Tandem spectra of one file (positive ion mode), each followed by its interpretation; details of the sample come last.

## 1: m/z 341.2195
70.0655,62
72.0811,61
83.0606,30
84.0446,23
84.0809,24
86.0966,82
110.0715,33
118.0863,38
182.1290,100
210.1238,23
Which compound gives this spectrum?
Tentative composition C16H29N4O4+. Another ion of the same compound would help confirm this. Eluted at 99 s.
Peak assignments: 70.0655 C4H8N+ | 72.0811 C4H10N+ | 83.0606 C4H7N2+ | 84.0446 C4H6NO+ | 84.0809 C5H10N+ | 86.0966 C5H12N+ | 110.0715 C5H8N3+ | 118.0863 C5H12NO2+ | 182.1290 C9H16N3O+ loss of C7H13NO3 | 210.1238 C10H16N3O2+ loss of C6H13NO2

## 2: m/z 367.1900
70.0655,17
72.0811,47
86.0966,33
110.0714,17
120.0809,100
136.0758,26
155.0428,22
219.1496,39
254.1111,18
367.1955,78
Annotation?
Small ions: 136.0758 C8H10NO+, 120.0809 C8H10N+, 110.0714 C5H8N3+, 86.0966 C5H12N+, 72.0811 C4H10N+, 70.0655 C4H8N+. Possible markers: 136.0758 (tyrosine immonium), 120.0809 (phenylalanine immonium), 110.0714 (histidine immonium). Eluted at 92 s.

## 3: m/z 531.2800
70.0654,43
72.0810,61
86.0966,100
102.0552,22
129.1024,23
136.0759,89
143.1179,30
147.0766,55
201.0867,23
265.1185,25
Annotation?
Small ions: 147.0766 C5H11N2O3+, 143.1179 C7H15N2O+, 136.0759 C8H10NO+, 102.0552 C4H8NO2+, 86.0966 C5H12N+, 72.0810 C4H10N+, 70.0654 C4H8N+. Possible markers: 136.0759 (tyrosine immonium), 86.0966 (leucine or isoleucine immonium), 70.0654 (proline immonium). Eluted at 92 s.

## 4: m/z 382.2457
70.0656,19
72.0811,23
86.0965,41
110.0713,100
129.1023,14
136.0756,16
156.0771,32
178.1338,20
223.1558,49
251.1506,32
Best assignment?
[M+H]+ of C18H31N5O4; a weak lead is CCC(C)C(NC(=O)C(Cc1cnc[nH]1)NC(=O)C(N)CC(C)C)C(=O)O or something close to it. Eluted at 98 s.
Peak assignments: 70.0656 C4H8N+ | 72.0811 C4H10N+ | 86.0965 C5H12N+ | 110.0713 C5H8N3+ | 136.0756 C8H10NO+ | 156.0771 C6H10N3O2+ | 178.1338 C10H16N3+ | 223.1558 C11H19N4O+ loss of C7H13NO3 | 251.1506 C12H19N4O2+ loss of C6H13NO2

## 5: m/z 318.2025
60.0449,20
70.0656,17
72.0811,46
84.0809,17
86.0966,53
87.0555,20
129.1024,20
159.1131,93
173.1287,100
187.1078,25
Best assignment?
[M+H]+ of C14H27N3O5; a weak lead is Ser-Val-Leu, CC(C)CC(NC(=O)C(NC(=O)C(N)CO)C(C)C)C(=O)O or something close to it. Eluted at 97 s.
Possible structures for C14H27N3O5 [M+H]+ (probability): 0.20 Ser-Val-Ile, CCC(C)C(NC(=O)C(NC(=O)C(N)CO)C(C)C)C(=O)O | 0.15 Ser-Val-Leu, CC(C)CC(NC(=O)C(NC(=O)C(N)CO)C(C)C)C(=O)O | 0.07 Ser-Leu-Val, CC(C)CC(NC(=O)C(N)CO)C(=O)NC(C(=O)O)C(C)C | 0.58 none of these
Peak assignments: 60.0449 C2H6NO+ | 70.0656 C4H8N+ | 72.0811 C4H10N+ | 84.0809 C5H10N+ | 86.0966 C5H12N+ | 87.0555 C3H7N2O+ | 159.1131 C7H15N2O2+ loss of C7H13NO3 | 173.1287 C8H17N2O2+ loss of C6H11NO3 | 187.1078 C8H15N2O3+ loss of C6H13NO2

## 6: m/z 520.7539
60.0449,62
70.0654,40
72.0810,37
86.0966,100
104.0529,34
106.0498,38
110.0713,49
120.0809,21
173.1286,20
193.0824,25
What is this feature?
Small ions: 173.1286 C8H17N2O2+, 120.0809 C8H10N+, 110.0713 C5H8N3+, 106.0498 C3H8NO3+, 86.0966 C5H12N+, 72.0810 C4H10N+, 70.0654 C4H8N+, 60.0449 C2H6NO+. Possible markers: 120.0809 (phenylalanine immonium), 110.0713 (histidine immonium), 86.0966 (leucine or isoleucine immonium). Eluted at 93 s.

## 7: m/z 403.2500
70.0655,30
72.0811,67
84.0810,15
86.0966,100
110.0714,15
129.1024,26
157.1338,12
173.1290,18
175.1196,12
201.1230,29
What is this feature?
Small ions: 173.1290 C8H17N2O2+, 157.1338 C8H17N2O+, 110.0714 C5H8N3+, 86.0966 C5H12N+, 84.0810 C5H10N+, 72.0811 C4H10N+, 70.0655 C4H8N+. Possible markers: 86.0966 (leucine or isoleucine immonium), 84.0810 (lysine or pipecolate immonium), 70.0655 (proline immonium). Eluted at 91 s.

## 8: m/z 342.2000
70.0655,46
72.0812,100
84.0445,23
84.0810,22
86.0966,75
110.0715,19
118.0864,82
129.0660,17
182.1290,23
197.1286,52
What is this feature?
Small ions: 129.0660 C5H9N2O2+, 118.0864 C5H12NO2+, 110.0715 C5H8N3+, 86.0966 C5H12N+, 84.0810 C5H10N+, 84.0445 C4H6NO+, 72.0812 C4H10N+, 70.0655 C4H8N+. Possible markers: 110.0715 (histidine immonium), 86.0966 (leucine or isoleucine immonium), 84.0810 (lysine or pipecolate immonium). Eluted at 91 s.

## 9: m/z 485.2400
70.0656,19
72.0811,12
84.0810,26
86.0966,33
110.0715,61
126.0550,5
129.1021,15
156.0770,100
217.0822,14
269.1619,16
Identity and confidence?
Small ions: 156.0770 C6H10N3O2+, 110.0715 C5H8N3+, 86.0966 C5H12N+, 84.0810 C5H10N+, 72.0811 C4H10N+, 70.0656 C4H8N+. Possible markers: 110.0715 (histidine immonium), 86.0966 (leucine or isoleucine immonium), 84.0810 (lysine or pipecolate immonium). Eluted at 104 s.

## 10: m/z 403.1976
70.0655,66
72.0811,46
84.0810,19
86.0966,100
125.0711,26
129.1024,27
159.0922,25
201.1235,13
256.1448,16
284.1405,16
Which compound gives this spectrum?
Likely CC(O)C(NC(=O)C(Cc1c[nH]c2ccccc12)NC(=O)C1CCCN1)C(=O)O or a close isomer (C20H26N4O5, [M+H]+). Likely class: Carboxylic acids and derivatives. Eluted at 95 s.
Possible structures for C20H26N4O5 [M+H]+ (probability): 0.74 CC(O)C(NC(=O)C(Cc1c[nH]c2ccccc12)NC(=O)C1CCCN1)C(=O)O | 0.26 none of these
Peak assignments: 70.0655 C4H8N+ | 72.0811 C4H10N+ | 84.0810 C5H10N+ | 86.0966 C5H12N+ | 125.0711 C6H9N2O+ | 159.0922 C10H11N2+ | 201.1235 C9H17N2O3+ | 256.1448 C15H18N3O+ loss of C5H9NO4 | 284.1405 C16H18N3O2+ loss of C4H9NO3

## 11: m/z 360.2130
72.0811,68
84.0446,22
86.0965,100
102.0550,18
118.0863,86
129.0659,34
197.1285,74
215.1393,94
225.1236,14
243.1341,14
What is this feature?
[M+H]+ of C16H29N3O6; a weak lead is Glu-Ile-Val, CCC(C)C(NC(=O)C(N)CCC(=O)O)C(=O)NC(C(=O)O)C(C)C or something close to it. Likely class: Polypeptides. Eluted at 92 s.
Possible structures for C16H29N3O6 [M+H]+ (probability): 0.34 Glu-Ile-Val, CCC(C)C(NC(=O)C(N)CCC(=O)O)C(=O)NC(C(=O)O)C(C)C | 0.09 Glu-Leu-Val, CC(C)CC(NC(=O)C(N)CCC(=O)O)C(=O)NC(C(=O)O)C(C)C | 0.57 none of these
Peak assignments: 72.0811 C4H10N+ | 84.0446 C4H6NO+ | 86.0965 C5H12N+ | 102.0550 C4H8NO2+ | 118.0863 C5H12NO2+ | 129.0659 C5H9N2O2+ | 197.1285 C10H17N2O2+ loss of C6H13NO4 | 215.1393 C10H19N2O3+ loss of C6H11NO3 | 225.1236 C11H17N2O3+ loss of C5H13NO3 | 243.1341 C11H19N2O4+ loss of C5H11NO2

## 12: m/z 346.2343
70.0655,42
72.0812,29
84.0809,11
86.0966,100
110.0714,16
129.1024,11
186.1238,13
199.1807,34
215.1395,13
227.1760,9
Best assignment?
[M+H]+ of C16H31N3O5; a weak lead is Leu-Leu-Thr, CC(C)CC(N)C(=O)NC(CC(C)C)C(=O)NC(C(=O)O)C(C)O or something close to it. Eluted at 104 s.
Peak assignments: 70.0655 C4H8N+ | 72.0812 C4H10N+ | 84.0809 C5H10N+ | 86.0966 C5H12N+ | 110.0714 C5H8N3+ | 186.1238 C8H16N3O2+ loss of C8H16O3 | 199.1807 C11H23N2O+ loss of C5H9NO4 | 215.1395 C10H19N2O3+ loss of C6H13NO2 | 227.1760 C12H23N2O2+ loss of C4H9NO3

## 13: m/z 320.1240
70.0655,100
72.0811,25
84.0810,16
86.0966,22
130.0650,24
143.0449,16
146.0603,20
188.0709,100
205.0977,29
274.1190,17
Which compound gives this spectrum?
Likely aspartyltryptophan, NC(CC(=O)O)C(=O)NC(Cc1c[nH]c2ccccc12)C(=O)O or a close isomer (C15H17N3O5, [M+H]+). Eluted at 91 s.
Possible structures for C15H17N3O5 [M+H]+ (probability): 0.71 aspartyltryptophan, NC(CC(=O)O)C(=O)NC(Cc1c[nH]c2ccccc12)C(=O)O | 0.03 NC(CC(=O)NC(Cc1c[nH]c2ccccc12)C(=O)O)C(=O)O | 0.26 none of these
Peak assignments: 70.0655 C4H8N+ | 72.0811 C4H10N+ | 84.0810 C5H10N+ | 86.0966 C5H12N+ | 130.0650 C9H8N+ loss of C6H10N2O5 | 143.0449 C5H7N2O3+ loss of C10H11NO2 | 146.0603 C9H8NO+ loss of C6H10N2O4 | 188.0709 C11H10NO2+ loss of C4H8N2O3 | 205.0977 C11H13N2O2+ loss of C4H5NO3 | 274.1190 C14H16N3O3+ loss of CH2O2

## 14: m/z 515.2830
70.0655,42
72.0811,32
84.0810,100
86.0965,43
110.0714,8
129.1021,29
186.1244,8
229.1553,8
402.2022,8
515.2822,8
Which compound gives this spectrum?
Tentative composition C22H39N6O8+. Another ion of the same compound would help confirm this. Eluted at 94 s.
Peak assignments: 70.0655 C4H8N+ | 72.0811 C4H10N+ | 84.0810 C5H10N+ | 86.0965 C5H12N+ | 110.0714 C5H8N3+ | 186.1244 C8H16N3O2+ | 229.1553 C11H21N2O3+ | 402.2022 C21H28N3O5+ loss of CH11N3O3 | 515.2822 C22H39N6O8+ (precursor)

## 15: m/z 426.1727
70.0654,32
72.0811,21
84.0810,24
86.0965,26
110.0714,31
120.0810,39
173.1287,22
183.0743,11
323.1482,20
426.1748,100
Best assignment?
Ion C19H25N5NaO5+, likely [M+Na]+ of C19H25N5O5; structure open. A better scan would help confirm this. Eluted at 100 s.
Possible structures for C19H25N5O5 [M+Na]+ (probability): 0.15 CC(N)C(=O)NC(C)C(=O)NC(Cc1c[nH]c2ccccc12)C(=O)NCC(=O)O (in silico) | 0.85 none of these
Peak assignments: 70.0654 C4H8N+ | 72.0811 C4H10N+ | 84.0810 C5H10N+ | 86.0965 C5H12N+ | 110.0714 C5H8N3+ | 120.0810 C8H10N+ | 173.1287 C8H17N2O2+ | 183.0743 C6H12N2NaO3+ | 323.1482 C16H20N4NaO2+ loss of C3H5NO3 | 426.1748 C19H25N5NaO5+ (precursor)

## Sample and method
Source: Mus musculus
Mass spectrometer: Q Exactive
Method: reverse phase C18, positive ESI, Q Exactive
Material: jejunum
Extract: methanol-water (1:1)
Dataset: ABX 3D Mouse Plates 1-16
Tags: 3DMouse
